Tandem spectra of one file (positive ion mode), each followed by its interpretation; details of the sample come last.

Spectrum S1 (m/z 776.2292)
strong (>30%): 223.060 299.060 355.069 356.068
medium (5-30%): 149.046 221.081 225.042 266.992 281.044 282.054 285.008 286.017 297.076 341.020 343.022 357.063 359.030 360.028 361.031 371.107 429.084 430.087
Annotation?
Likely siloxane background ion. Estimated probability 0.95. Retention 9.1 min.

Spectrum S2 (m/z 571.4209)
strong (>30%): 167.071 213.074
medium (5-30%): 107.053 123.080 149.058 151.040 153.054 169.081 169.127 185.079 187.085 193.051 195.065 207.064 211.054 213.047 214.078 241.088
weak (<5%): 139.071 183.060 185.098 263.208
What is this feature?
Best ion formula, uncertain: C32H59O8+. Estimated probability 0.53. Retention 8.7 min.
Fragment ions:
  123.080 = C8H11O+
  149.058 = C9H9O2+
  153.054 = C8H9O3+
  167.071 = C9H11O3+
  185.079 = C9H13O4+
  195.065 = C10H11O4+
  207.064 = C11H11O4+
  213.074 = C10H13O5+

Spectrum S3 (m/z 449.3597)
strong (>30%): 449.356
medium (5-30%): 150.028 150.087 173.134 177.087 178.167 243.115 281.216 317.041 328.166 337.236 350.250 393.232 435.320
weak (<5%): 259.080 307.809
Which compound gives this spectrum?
Best ion formula, uncertain: C26H50NaO4+. Another ion of the same compound would help confirm this. Retention 9.2 min.

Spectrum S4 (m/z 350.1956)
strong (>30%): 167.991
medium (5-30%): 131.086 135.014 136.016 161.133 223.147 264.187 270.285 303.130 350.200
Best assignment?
Best ion formula, uncertain: C20H32NS2+. A better scan would help confirm this. Retention 9.0 min.

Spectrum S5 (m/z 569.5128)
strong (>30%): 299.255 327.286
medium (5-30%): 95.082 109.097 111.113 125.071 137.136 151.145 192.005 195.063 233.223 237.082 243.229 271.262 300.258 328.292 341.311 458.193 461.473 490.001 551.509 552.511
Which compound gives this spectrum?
Best ion formula, uncertain: C35H69O5+. Retention 9.4 min.
Fragment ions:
  243.229 = C15H31O2+
  271.262 = C17H35O2+
  299.255 = C18H35O3+
  327.286 = C20H39O3+
  461.473 = C32H61O+ (C3H8O4 lost)

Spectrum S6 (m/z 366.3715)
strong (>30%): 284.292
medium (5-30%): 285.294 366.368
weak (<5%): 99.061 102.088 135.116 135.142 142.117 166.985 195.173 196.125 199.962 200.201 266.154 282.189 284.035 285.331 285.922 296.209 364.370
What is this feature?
Best ion formula, uncertain: C24H48NO+. A better scan would help confirm this. Estimated probability 0.78. Retention 9.1 min.
Fragment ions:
  200.201 = C12H26NO+ (C12H22 lost)
  284.292 = C18H38NO+ (C6H10 lost)

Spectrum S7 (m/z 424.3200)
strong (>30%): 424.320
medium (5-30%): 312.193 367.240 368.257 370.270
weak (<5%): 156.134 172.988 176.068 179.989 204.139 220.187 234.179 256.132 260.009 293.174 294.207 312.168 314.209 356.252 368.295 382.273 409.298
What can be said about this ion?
Best ion formula, uncertain: C28H42NO2+. Estimated probability 0.60. Retention 8.7 min.
Fragment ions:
  204.139 = C13H18NO+
  256.132 = C16H18NO2+ (C12H24 lost)
  312.193 = C20H26NO2+ (C8H16 lost)
  314.209 = C20H28NO2+ (C8H14 lost)
  368.257 = C24H34NO2+ (C4H8 lost)
  368.295 = C25H38NO+ (C3H4O lost)
  370.270 = C24H36NO2+ (C4H6 lost)
  382.273 = C25H36NO2+ (C3H6 lost)
  424.320 = C28H42NO2+ (precursor)

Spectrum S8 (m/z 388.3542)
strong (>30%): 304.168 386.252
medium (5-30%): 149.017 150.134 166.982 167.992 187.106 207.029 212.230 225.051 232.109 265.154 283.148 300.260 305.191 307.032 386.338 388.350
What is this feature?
Best ion formula, uncertain: C26H46NO+. A better scan would help confirm this. Much of the strong signal is not assigned to this ion. Retention 8.8 min.

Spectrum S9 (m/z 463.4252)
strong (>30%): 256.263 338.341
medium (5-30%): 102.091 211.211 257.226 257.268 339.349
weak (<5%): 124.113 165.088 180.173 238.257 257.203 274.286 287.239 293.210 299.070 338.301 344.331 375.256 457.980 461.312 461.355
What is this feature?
Best ion formula, uncertain: C29H55N2O2+. Estimated probability 0.85. Retention 9.1 min.
Chance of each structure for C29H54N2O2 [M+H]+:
  N-cyclohexyl-N-(cyclohexylcarbamoyl)hexadecanamide, CCCCCCCCCCCCCCCC(=O)N(C(=O)NC1CCCCC1)C1CCCCC1 31%
  other 69%
Fragment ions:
  102.091 = C5H12NO+
  180.173 = C12H22N+
  256.263 = C16H34NO+
  338.341 = C22H44NO+ (C7H11NO lost)

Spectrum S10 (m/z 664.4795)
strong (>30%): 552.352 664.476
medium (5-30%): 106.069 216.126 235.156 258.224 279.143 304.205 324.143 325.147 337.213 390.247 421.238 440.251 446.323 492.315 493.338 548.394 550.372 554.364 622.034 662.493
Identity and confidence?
No annotation. Retention 9.2 min.

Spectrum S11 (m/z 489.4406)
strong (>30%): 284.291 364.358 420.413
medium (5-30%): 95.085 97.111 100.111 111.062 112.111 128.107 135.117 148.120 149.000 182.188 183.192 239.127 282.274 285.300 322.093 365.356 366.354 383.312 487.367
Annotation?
Low-mass fragments fit 135.117 C10H15+, 112.111 C7H14N+, 100.111 C6H14N+. Retention 9.2 min.

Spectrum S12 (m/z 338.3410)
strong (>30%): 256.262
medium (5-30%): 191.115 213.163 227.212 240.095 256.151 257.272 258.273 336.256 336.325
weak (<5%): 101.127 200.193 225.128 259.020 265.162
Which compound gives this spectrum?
[M+H]+ of C22H43NO; probably N-cyclohexylhexadecanamide, CCCCCCCCCCCCCCCC(=O)NC1CCCCC1 or a near isomer. Class: Fatty Acyls. A better scan would help confirm this. Estimated probability 0.70. Retention 9.4 min.
Chance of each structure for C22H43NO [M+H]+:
  N-cyclohexylhexadecanamide, CCCCCCCCCCCCCCCC(=O)NC1CCCCC1 70%
  other 30%
Fragment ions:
  256.262 = C16H34NO+ (C6H10 lost)

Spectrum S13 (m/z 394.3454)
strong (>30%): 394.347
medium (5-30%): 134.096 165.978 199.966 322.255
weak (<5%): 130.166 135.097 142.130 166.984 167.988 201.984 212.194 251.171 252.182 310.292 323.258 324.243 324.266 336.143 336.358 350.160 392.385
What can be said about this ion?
Best ion formula, uncertain: C28H44N+. Retention 9.0 min.

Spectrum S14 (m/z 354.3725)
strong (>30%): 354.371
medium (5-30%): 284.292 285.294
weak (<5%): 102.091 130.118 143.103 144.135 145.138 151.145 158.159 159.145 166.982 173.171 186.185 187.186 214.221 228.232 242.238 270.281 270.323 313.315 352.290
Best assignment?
[M+H]+ of C23H47NO; probably amylamine-C18:0, CCCCCCCCCCCCCCCCCC(=O)NCCCCC or a near isomer. A better scan would help confirm this. Estimated probability 0.74. Retention 8.7 min.
Chance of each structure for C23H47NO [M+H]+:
  amylamine-C18:0, CCCCCCCCCCCCCCCCCC(=O)NCCCCC 9%
  N-(3-methylbutyl)octadecanamide, CCCCCCCCCCCCCCCCCC(=O)NCCC(C)C 4%
  other 87%
Fragment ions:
  102.091 = C5H12NO+
  186.185 = C11H24NO+ (C12H24 lost)
  270.281 = C17H36NO+ (C6H12 lost)
  284.292 = C18H38NO+ (C5H10 lost)
  354.371 = C23H48NO+ (precursor)

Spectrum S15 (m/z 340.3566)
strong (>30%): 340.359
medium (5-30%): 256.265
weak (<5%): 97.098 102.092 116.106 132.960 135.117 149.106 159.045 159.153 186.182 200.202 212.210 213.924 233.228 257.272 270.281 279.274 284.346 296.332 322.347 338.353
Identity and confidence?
Likely formula C22H45NO ([M+H]+, ion C22H46NO+). Retention 8.9 min.

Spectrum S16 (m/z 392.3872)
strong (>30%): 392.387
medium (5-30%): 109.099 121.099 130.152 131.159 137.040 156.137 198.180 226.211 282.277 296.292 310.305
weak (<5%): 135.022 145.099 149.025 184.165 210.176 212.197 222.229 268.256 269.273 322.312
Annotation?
Best ion formula, uncertain: C26H50NO+. A better scan would help confirm this. Retention 8.9 min.

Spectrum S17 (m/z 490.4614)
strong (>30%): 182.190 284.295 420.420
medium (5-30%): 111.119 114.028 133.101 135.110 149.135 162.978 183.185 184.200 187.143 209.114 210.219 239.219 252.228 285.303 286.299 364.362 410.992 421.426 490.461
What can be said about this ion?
Low-mass fragments fit 133.101 C10H13+. Formula candidates: C32H60NO2+ (46% of fragment height). Retention 9.2 min.

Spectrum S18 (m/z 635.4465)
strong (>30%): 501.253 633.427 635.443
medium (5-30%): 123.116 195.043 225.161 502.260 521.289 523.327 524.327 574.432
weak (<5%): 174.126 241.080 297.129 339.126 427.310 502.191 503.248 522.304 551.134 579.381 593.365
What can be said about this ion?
Losses from the precursor: C4H8 to 579.381. Retention 9.2 min.

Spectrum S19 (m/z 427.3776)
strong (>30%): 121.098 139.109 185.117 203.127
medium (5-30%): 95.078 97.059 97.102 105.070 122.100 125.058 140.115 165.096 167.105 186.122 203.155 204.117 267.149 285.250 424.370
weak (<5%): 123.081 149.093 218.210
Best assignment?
Likely formula C26H50O4 ([M+H]+, ion C26H51O4+). Much of the strong signal is not assigned to this ion. Retention 9.2 min.

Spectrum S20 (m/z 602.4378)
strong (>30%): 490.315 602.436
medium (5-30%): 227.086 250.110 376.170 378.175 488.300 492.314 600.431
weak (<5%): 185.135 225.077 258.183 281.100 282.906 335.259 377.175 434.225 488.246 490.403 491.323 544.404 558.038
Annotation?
Best ion formula, uncertain: C34H61NNaO6+. A better scan would help confirm this. Estimated probability 0.79. Retention 8.8 min.
Fragment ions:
  225.077 = C11H13O5+
  335.259 = C21H35O3+
  376.170 = C18H27NNaO6+
  488.300 = C26H43NNaO6+ (C8H18 lost)
  490.315 = C26H45NNaO6+ (C8H16 lost)

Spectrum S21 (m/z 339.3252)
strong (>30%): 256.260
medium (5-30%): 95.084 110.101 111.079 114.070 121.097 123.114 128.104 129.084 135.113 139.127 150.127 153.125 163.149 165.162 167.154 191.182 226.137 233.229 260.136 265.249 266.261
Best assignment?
Best ion formula, uncertain: C22H43O2+. Much of the strong signal is not assigned to this ion. Retention 9.3 min.

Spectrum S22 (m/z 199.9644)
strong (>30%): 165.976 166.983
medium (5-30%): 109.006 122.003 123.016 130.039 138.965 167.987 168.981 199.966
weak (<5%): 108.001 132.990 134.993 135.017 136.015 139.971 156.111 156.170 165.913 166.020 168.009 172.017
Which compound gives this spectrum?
Best ion formula, uncertain: C7H6NS3+. The call may need more than this one scan. Much of the strong signal is not assigned to this ion. Retention 8.7 min.

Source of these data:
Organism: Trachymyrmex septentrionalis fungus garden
Mass spectrometer: maXis
Run details: extract: DCM:MeOH 2:1; material: fungus garden; method: C18 UHPLC, maXis Q-TOF ESI
Project: 20180213 NSF FGA metadata MassIVE
